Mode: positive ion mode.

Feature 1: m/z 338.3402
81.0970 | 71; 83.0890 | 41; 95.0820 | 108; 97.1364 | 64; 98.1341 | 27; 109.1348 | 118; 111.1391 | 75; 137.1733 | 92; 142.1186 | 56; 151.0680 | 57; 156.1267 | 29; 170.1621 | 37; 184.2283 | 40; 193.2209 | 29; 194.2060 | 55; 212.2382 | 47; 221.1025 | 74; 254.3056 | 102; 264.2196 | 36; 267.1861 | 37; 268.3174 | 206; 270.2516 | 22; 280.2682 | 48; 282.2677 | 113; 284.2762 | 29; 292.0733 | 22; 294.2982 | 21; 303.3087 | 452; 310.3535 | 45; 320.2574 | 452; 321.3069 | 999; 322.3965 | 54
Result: Ion formula probably C22H44NO+. This spectrum alone may not be enough to confirm it. Some main peaks are unassigned, so the spectrum may be mixed. Observed at 44.8 min.

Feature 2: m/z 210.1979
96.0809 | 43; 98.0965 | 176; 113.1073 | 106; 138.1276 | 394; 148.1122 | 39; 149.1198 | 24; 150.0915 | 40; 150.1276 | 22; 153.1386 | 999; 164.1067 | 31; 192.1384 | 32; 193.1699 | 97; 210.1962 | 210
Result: Likely formula C12H23N3 ([M+H]+, ion C12H24N3+). (p = 0.85). Observed at 45.3 min.
Fragment ions: m/z 210.1962 precursor; m/z 193.1699 C12H21N2+ (NH3 lost); m/z 153.1386 C9H17N2+ (C3H7N lost); m/z 138.1276 C9H16N+ (C3H8N2 lost); m/z 113.1073 C6H13N2+ (C6H11N lost); m/z 98.0965 C6H12N+ (C6H12N2 lost); m/z 96.0809 C6H10N+ (C6H14N2 lost)

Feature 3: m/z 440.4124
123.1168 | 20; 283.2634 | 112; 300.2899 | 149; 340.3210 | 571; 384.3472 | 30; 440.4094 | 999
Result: Likely formula C27H53NO3 ([M+H]+, ion C27H54NO3+). (p = 0.86). Observed at 45.3 min.
Chance of each structure for C27H53NO3 [M+H]+: 0.22 CCCCCCCCCCCCCCCC(=O)OCCN1C(C)(C)CC(O)CC1(C)C (in silico); 0.78 other
Fragment ions: m/z 440.4094 precursor; m/z 384.3472 C23H46NO3+ (C4H8 lost); m/z 340.3210 C21H42NO2+ (C6H12O lost); m/z 300.2899 C18H38NO2+ (C9H16O lost); m/z 283.2634 C18H35O2+ (C9H19NO lost)

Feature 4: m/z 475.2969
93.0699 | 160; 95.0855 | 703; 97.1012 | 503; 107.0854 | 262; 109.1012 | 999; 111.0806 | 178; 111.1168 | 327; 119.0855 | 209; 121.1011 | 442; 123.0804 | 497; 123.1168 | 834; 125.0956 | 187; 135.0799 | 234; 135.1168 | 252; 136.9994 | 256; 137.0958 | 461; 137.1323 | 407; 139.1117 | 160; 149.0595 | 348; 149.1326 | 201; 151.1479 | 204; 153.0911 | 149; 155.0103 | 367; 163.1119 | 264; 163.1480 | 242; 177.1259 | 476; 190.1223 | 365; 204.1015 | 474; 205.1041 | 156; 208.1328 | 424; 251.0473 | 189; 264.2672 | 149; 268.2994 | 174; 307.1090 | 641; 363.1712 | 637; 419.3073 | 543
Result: Ion formula probably C28H44O4P+. This spectrum alone may not be enough to confirm it. (p = 0.61). Observed at 47.2 min.
Chance of each structure for C28H43O4P [M+H]+: 0.19 bis(2,4-ditert-butylphenyl) hydrogen phosphate, CC(C)(C)c1ccc(OP(=O)(O)Oc2ccc(C(C)(C)C)cc2C(C)(C)C)c(C(C)(C)C)c1; 0.03 bis(3,5-ditert-butyl-4-hydroxyphenyl)phosphinic acid, CC(C)(C)c1cc(P(=O)(O)c2cc(C(C)(C)C)c(O)c(C(C)(C)C)c2)cc(C(C)(C)C)c1O; 0.03 CC(C)(C)c1cc(-c2cc(C(C)(C)C)cc(C(C)(C)C)c2OP(O)O)c(O)c(C(C)(C)C)c1; 0.03 bis(3,5-ditert-butylphenyl) hydrogen phosphate, CC(C)(C)c1cc(OP(=O)(O)Oc2cc(C(C)(C)C)cc(C(C)(C)C)c2)cc(C(C)(C)C)c1; 0.72 other
Fragment ions: m/z 363.1712 C20H28O4P+ (C8H16 lost); m/z 307.1090 C16H20O4P+ (C12H24 lost); m/z 163.1480 C12H19+; m/z 163.1119 C11H15O+; m/z 151.1479 C11H19+; m/z 149.1326 C11H17+; m/z 139.1117 C9H15O+; m/z 137.1323 C10H17+; m/z 137.0958 C9H13O+; m/z 136.9994 C3H6O4P+; m/z 135.1168 C10H15+; m/z 135.0799 C9H11O+; m/z 125.0956 C8H13O+; m/z 123.1168 C9H15+; m/z 123.0804 C8H11O+; m/z 121.1011 C9H13+; m/z 119.0855 C9H11+; m/z 111.1168 C8H15+; m/z 111.0806 C7H11O+; m/z 109.1012 C8H13+; m/z 107.0854 C8H11+; m/z 97.1012 C7H13+; m/z 95.0855 C7H11+; m/z 93.0699 C7H9+

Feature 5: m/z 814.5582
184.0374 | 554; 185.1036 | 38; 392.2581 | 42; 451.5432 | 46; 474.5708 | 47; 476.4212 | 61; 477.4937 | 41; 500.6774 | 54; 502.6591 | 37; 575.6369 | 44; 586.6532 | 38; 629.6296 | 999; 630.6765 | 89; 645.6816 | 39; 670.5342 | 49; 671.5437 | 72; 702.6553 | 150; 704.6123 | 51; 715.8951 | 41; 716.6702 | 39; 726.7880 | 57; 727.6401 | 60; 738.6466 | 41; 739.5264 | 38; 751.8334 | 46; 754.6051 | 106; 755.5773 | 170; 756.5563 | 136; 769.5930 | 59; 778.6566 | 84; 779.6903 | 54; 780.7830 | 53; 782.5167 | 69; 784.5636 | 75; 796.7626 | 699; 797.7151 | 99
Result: Ion formula probably C44H81NO10P+. Some main peaks are unassigned, so the spectrum may be mixed. Observed at 47.3 min.

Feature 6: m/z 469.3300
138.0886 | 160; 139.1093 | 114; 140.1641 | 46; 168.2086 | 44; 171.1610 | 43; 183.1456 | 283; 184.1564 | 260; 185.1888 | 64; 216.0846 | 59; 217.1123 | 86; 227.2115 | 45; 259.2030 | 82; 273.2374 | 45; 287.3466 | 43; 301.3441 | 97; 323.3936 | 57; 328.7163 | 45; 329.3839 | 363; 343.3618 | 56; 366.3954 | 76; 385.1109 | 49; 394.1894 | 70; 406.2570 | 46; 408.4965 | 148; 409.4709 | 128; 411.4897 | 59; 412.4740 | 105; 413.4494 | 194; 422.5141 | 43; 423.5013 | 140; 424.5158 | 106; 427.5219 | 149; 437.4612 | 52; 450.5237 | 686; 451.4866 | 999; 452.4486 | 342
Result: Ion formula probably C30H45O4+. A better scan would help confirm this. Observed at 47.4 min.

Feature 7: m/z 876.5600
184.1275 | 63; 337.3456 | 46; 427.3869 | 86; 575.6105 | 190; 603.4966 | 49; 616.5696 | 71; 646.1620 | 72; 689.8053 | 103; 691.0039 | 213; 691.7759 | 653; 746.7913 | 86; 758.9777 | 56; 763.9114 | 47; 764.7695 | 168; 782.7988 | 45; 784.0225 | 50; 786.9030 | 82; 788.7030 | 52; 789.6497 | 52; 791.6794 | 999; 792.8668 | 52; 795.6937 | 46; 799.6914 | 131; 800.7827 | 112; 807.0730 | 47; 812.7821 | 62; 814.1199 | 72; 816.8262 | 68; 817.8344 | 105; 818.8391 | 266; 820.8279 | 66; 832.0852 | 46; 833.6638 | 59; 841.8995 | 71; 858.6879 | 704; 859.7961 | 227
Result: Ion formula probably C45H83NO13P+. Some main peaks are unassigned, so the spectrum may be mixed. Observed at 47.7 min.

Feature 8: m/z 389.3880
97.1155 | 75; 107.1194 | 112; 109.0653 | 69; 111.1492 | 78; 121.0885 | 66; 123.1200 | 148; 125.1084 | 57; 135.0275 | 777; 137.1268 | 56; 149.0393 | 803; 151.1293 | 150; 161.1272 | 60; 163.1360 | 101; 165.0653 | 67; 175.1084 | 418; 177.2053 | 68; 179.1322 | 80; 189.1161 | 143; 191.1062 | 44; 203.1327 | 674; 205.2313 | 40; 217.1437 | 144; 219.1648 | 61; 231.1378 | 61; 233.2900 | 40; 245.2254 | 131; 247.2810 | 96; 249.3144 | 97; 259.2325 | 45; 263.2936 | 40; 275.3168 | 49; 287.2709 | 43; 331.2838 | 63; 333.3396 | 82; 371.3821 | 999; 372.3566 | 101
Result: Small ions: 125.1084 C7H13N2+, 109.0653 C7H9O+. Observed at 47.7 min.

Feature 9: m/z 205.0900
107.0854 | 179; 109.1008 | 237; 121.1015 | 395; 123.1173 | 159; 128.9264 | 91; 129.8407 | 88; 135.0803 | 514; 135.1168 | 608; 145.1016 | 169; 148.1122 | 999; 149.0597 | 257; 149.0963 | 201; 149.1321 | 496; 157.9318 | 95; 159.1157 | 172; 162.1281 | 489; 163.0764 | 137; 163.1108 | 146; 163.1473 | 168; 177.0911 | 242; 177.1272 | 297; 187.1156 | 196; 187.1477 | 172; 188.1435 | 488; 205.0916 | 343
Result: Small ions: 123.1173 C9H15+, 109.1008 C8H13+. Observed at 48.1 min.

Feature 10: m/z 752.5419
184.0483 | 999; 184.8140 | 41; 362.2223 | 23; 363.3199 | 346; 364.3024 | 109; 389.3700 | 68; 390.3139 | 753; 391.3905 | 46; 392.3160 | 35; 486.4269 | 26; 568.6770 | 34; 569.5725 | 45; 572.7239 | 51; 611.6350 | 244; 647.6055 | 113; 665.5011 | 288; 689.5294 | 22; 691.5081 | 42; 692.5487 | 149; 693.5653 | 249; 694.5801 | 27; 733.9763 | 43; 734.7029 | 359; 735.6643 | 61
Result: Ion formula probably C39H79NO10P+. (p = 0.58). Observed at 48.3 min.
Fragment ions: m/z 391.3905 C27H51O+

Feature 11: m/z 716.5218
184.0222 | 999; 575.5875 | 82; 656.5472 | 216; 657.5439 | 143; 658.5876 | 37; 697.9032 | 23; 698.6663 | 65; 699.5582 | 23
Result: Ion formula probably C39H75NO8P+. Observed at 48.5 min.

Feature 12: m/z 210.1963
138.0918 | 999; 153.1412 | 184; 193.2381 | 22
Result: Composition C12H24N3+; not identified further. A better scan would help confirm this. Some main peaks are unassigned, so the spectrum may be mixed. Observed at 48.5 min.

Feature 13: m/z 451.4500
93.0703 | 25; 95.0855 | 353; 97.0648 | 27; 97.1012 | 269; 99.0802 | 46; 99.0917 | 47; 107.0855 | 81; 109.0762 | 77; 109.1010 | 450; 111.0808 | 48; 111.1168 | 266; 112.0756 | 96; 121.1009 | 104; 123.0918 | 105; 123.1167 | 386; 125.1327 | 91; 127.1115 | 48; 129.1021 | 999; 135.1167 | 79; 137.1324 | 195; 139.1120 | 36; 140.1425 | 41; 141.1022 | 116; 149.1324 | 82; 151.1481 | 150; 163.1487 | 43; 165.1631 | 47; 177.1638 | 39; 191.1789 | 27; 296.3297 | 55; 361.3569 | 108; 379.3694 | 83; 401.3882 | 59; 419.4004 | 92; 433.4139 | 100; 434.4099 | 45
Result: Small ions: 151.1481 C11H19+, 149.1324 C11H17+, 137.1324 C10H17+, 135.1167 C10H15+, 125.1327 C9H17+, 123.1167 C9H15+, 123.0918 C7H11N2+, 121.1009 C9H13+, 111.1168 C8H15+, 109.1010 C8H13+, 109.0762 C6H9N2+, 107.0855 C8H11+, 97.1012 C7H13+, 95.0855 C7H11+. Observed at 48.7 min.

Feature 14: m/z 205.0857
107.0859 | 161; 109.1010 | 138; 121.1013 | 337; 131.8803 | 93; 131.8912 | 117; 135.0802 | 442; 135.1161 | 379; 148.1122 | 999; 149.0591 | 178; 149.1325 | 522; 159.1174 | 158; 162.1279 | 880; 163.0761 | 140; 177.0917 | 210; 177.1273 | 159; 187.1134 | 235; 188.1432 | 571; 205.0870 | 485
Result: Ion formula probably C12H13O3+. This spectrum alone may not be enough to confirm it. Observed at 49.1 min.

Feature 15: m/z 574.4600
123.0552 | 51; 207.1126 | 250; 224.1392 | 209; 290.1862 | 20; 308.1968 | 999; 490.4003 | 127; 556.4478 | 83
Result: Candidate ion formulas, none certain: C34H60N3O4+ 0.14. Observed at 49.6 min.

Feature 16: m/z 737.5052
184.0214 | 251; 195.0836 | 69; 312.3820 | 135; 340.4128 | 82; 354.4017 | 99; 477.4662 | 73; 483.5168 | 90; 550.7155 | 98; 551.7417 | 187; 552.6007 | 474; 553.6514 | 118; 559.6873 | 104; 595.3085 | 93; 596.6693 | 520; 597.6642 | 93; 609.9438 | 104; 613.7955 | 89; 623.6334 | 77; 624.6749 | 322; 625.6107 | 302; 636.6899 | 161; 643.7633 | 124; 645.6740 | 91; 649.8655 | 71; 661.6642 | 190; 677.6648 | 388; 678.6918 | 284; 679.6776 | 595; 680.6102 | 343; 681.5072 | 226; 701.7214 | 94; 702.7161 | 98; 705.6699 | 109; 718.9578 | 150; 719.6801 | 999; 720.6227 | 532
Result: Ion formula probably C37H74N2O10P+. A better scan would help confirm this. Some main peaks are unassigned, so the spectrum may be mixed. Observed at 50.0 min.

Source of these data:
Sample origin: Homo sapiens
Instrument: LTQ Orbitrap Velos
Study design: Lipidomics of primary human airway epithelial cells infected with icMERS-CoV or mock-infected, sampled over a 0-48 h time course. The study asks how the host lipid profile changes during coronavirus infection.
Sample metadata: method: lipidomics LC-MS/MS positive mode, HSS T3 column, LTQ Orbitrap Velos; material: primary human airway epithelial cells; treatment: mock infection; time: 36 h
Study: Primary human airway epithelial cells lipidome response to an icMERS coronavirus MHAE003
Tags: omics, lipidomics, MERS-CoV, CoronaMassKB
